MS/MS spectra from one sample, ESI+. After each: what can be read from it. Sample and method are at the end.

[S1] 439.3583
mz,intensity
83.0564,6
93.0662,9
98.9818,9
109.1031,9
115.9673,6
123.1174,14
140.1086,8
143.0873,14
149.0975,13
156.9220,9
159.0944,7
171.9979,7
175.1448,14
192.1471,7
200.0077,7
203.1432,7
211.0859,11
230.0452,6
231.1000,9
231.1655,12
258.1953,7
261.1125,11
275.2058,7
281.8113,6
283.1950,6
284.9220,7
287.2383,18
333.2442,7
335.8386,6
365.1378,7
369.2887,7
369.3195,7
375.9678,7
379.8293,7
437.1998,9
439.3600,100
Ion formula probably C30H47O2+. tR 8.0 min.

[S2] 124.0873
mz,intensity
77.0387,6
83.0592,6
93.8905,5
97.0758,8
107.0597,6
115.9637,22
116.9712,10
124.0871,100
Ion formula probably C6H10N3+. tR 8.0 min.

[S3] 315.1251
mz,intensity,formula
105.0345,47,C7H5O+
105.1408,3,
106.0339,4,
107.8742,8,
109.0641,5,C7H9O+
110.8863,7,
115.9632,4,
135.1171,6,C10H15+
139.0765,6,C8H11O2+
143.9609,6,
149.0596,100,C9H9O2+
149.0984,4,
150.0668,24,
158.9932,4,
171.1187,4,
175.1135,5,C12H15O+
220.1775,4,
233.8567,2,
237.1833,5,
252.7971,5,
257.0246,4,
258.8693,8,
265.0273,4,
281.0526,4,
303.0524,4,
[M+H]+ of C18H18O5; probably Diethylene glycol dibenzoate, O=C(OCCOCCOC(=O)c1ccccc1)c1ccccc1 or a near isomer. Estimated probability 0.85. tR 8.0 min.
Ranked candidates for C18H18O5 [M+H]+: Diethylene glycol dibenzoate, O=C(OCCOCCOC(=O)c1ccccc1)c1ccccc1: 42%; something else: 58%

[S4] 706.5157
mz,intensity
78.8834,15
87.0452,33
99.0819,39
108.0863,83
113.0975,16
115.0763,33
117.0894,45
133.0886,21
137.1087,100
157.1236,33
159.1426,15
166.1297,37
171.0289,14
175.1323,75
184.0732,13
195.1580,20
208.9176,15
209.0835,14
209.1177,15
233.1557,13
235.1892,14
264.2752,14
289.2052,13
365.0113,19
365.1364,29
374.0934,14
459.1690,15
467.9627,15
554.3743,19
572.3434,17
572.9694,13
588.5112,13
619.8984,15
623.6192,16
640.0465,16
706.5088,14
Fragments with one fitting formula: 137.1087 C8H13N2+, 113.0975 C7H13O+, 99.0819 C6H11O+, 87.0452 C4H7O2+. Formula: undetermined. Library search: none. tR 8.0 min.

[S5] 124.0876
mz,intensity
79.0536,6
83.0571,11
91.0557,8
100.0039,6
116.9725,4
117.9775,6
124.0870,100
Ion formula probably C6H10N3+. tR 8.1 min.

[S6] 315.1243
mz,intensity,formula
77.0383,7,C6H5+
105.0321,59,
116.9747,6,
142.9765,8,
149.0612,100,C9H9O2+
157.0886,9,
183.0299,8,C8H7O5+
193.1201,5,
213.0586,10,
223.9812,7,
239.0897,14,
251.8605,3,
274.9037,6,
313.3281,7,
Tentatively Diethylene glycol dibenzoate, O=C(OCCOCCOC(=O)c1ccccc1)c1ccccc1 (C18H18O5, [M+H]+). Estimated probability 0.61. tR 8.1 min.
Ranked candidates for C18H18O5 [M+H]+: Diethylene glycol dibenzoate, O=C(OCCOCCOC(=O)c1ccccc1)c1ccccc1: 61%; 2-[2-(2-benzoyloxyethoxy)ethyl]benzoic acid, O=C(OCCOCCc1ccccc1C(=O)O)c1ccccc1: 4%; something else: 35%

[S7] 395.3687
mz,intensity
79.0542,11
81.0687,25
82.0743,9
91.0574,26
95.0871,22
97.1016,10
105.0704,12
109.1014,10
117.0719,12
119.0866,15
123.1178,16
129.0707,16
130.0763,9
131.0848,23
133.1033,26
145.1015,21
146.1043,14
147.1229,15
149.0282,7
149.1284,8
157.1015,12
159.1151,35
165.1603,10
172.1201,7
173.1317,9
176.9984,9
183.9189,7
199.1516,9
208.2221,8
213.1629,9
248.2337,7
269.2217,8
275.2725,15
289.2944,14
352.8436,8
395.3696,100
Ion formula probably C29H47+. tR 8.1 min.

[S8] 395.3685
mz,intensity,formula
81.0701,24,C6H9+
83.0863,9,C6H11+
92.0576,12,
95.0859,22,C7H11+
105.0719,9,
107.0875,20,
111.1203,16,
115.9631,10,
117.0693,10,C9H9+
118.0766,9,
119.0867,12,C9H11+
123.1166,7,C9H15+
131.0861,15,C10H11+
133.1031,33,C10H13+
133.9726,9,
145.1027,46,C11H13+
146.1098,5,
147.1179,19,C11H15+
157.1018,16,C12H13+
159.1201,32,
161.1354,13,
171.1223,7,
173.1344,12,C13H17+
185.1380,8,
203.2494,6,
207.1890,6,
213.1660,11,C16H21+
227.1810,8,C17H23+
241.1995,7,
248.2447,6,
255.2118,15,C19H27+
290.3005,6,
326.8295,5,
333.8295,7,
351.8380,9,
395.3698,100,C29H47+ precursor
Ion formula probably C29H47+. Class: Steroids and steroid derivatives. Estimated probability 0.88. tR 8.1 min.
Ranked candidates: Ikshusterol, CCC(CCC(C)C1CCC2C3C(O)C=C4CC(O)CCC4(C)C3CCC12C)C(C)C as [M+H-2H2O]+: 19%; Stigmast-4-ene-3,6-diol, CCC(CCC(C)C1CCC2C3CC(O)C4=CC(O)CCC4(C)C3CCC12C)C(C)C as [M+H-2H2O]+: 4%; CCC(CCC(C)C1CCC2C3C=CC4=CC=CCC4(C)C3CCC12C)C(C)C as [M+H]+: 4%; something else: 73%

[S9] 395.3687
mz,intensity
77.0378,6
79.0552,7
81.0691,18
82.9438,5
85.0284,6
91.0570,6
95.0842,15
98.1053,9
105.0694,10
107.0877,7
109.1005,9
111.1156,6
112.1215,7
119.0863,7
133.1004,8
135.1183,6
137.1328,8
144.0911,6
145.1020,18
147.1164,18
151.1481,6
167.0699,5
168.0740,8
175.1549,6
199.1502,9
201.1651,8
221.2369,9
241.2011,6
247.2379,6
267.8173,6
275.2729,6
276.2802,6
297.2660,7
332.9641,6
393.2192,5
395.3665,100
Ion formula probably C29H47+. tR 8.1 min.

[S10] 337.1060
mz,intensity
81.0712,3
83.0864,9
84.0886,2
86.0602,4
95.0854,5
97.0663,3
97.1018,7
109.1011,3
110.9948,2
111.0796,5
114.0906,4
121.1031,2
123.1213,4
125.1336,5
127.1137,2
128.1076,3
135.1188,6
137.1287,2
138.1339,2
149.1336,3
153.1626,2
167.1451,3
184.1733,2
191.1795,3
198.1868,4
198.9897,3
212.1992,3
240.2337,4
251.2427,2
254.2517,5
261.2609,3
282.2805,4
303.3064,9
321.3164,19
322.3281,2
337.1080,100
Ion formula probably C18H18NaO5+. A better scan would help confirm this. tR 8.1 min.

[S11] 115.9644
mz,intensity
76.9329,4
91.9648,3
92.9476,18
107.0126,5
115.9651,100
Reads as inorganic or metal-containing ion. A better scan would help confirm this. Estimated probability 0.78. tR 8.2 min.

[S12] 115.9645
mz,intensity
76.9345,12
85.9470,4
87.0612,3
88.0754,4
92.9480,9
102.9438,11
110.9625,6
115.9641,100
Reads as inorganic or metal-containing ion. Estimated probability 0.80. tR 8.2 min.

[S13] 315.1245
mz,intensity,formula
97.0632,4,
105.0330,30,C7H5O+
115.9641,5,
121.0653,6,C8H9O+
122.0803,5,
123.0421,3,
132.8861,5,
149.0612,100,C9H9O2+
150.0631,13,
249.8988,3,
250.9693,2,
259.1656,5,
276.9264,4,
278.0003,3,
291.8447,4,
299.0981,2,
309.0543,2,
Tentatively Diethylene glycol dibenzoate, O=C(OCCOCCOC(=O)c1ccccc1)c1ccccc1 (C18H18O5, [M+H]+). Class: Benzene and substituted derivatives. A better scan would help confirm this. Estimated probability 0.68. tR 8.3 min.
Ranked candidates for C18H18O5 [M+H]+: Diethylene glycol dibenzoate, O=C(OCCOCCOC(=O)c1ccccc1)c1ccccc1: 68%; something else: 32%

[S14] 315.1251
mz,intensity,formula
101.0715,6,
105.0334,42,C7H5O+
106.0363,4,
117.9594,7,
134.9259,4,
149.0610,100,C9H9O2+
150.0623,17,
156.0963,5,
161.0945,6,
172.2156,4,
174.8555,4,
198.9992,5,
221.7958,6,
247.9772,4,
270.1790,4,
277.8572,6,
279.2334,7,
313.1428,5,
Tentatively Diethylene glycol dibenzoate, O=C(OCCOCCOC(=O)c1ccccc1)c1ccccc1 (C18H18O5, [M+H]+). Class: Benzene and substituted derivatives. A better scan would help confirm this. Estimated probability 0.67. tR 8.3 min.
Ranked candidates for C18H18O5 [M+H]+: Diethylene glycol dibenzoate, O=C(OCCOCCOC(=O)c1ccccc1)c1ccccc1: 67%; something else: 33%

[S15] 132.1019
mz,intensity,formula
79.9964,10,
83.9989,10,
85.9786,8,
86.0963,100,C5H12N+ loss of CH2O2
88.0052,10,
97.0113,14,
98.0077,10,
101.0083,9,
103.0546,10,
115.9646,27,
121.1137,5,
132.1044,23,
[M+H]+ of C6H13NO2; a weak lead is Leucine, CC(C)CC(N)C(=O)O or something close to it. Class: Carboxylic acids and derivatives. Estimated probability 0.51. tR 8.3 min.
Ranked candidates for C6H13NO2 [M+H]+: Leucine, CC(C)CC(N)C(=O)O: 51%; Isoleucine, CCC(C)C(N)C(=O)O: 7%; something else: 42%

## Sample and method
Sample origin: Homo sapiens
Mass spectrometer: maXis
This injection: extract: 90% EtOH; clinical group: born by C-section; treatment: antibiotic use within <1 month; material: stool
Project: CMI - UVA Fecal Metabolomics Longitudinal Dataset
